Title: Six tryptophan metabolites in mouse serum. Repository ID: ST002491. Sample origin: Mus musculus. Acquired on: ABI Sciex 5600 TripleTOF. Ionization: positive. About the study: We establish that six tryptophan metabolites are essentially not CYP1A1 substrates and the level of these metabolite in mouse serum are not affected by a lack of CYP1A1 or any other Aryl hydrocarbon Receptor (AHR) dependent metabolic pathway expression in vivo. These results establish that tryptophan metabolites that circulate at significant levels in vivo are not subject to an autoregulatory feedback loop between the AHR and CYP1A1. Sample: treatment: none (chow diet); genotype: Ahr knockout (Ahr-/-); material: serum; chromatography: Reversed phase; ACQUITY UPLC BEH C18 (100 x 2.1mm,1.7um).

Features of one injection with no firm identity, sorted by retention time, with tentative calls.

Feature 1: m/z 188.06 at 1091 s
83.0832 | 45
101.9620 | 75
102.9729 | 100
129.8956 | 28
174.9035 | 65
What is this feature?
Reads as inorganic or metal-containing ion. This scan alone may not settle the call.

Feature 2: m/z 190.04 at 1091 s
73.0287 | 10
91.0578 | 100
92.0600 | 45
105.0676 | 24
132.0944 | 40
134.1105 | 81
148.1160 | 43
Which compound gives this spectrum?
Reads as inorganic or metal-containing ion. This scan alone may not settle the call.

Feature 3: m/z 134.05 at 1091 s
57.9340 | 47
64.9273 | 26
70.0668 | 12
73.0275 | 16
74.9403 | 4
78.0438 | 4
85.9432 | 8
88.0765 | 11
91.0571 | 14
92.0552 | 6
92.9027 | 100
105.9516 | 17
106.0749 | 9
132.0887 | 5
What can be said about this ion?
Reads as inorganic or metal-containing ion. This scan alone may not settle the call.

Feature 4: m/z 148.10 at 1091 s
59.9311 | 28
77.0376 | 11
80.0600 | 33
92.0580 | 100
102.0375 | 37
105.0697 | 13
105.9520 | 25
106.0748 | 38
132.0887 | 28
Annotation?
Reads as inorganic or metal-containing ion. This scan alone may not settle the call.

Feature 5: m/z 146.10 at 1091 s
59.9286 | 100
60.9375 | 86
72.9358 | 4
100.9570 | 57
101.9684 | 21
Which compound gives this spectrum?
Reads as inorganic or metal-containing ion. This scan alone may not settle the call.

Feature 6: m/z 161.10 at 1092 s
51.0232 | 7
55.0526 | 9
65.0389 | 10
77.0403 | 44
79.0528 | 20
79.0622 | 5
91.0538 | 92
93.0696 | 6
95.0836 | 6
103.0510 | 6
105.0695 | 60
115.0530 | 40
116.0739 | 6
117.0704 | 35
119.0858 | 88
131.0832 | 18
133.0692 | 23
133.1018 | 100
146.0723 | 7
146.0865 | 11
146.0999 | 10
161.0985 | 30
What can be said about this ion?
No annotation.

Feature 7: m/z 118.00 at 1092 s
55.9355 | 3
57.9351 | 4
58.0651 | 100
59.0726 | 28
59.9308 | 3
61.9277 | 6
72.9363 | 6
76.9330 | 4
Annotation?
Reads as inorganic or metal-containing ion. This scan alone may not settle the call.

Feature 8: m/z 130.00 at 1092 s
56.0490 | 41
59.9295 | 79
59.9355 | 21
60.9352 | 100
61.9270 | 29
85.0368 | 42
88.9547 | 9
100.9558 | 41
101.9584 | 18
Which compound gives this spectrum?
Reads as inorganic or metal-containing ion.
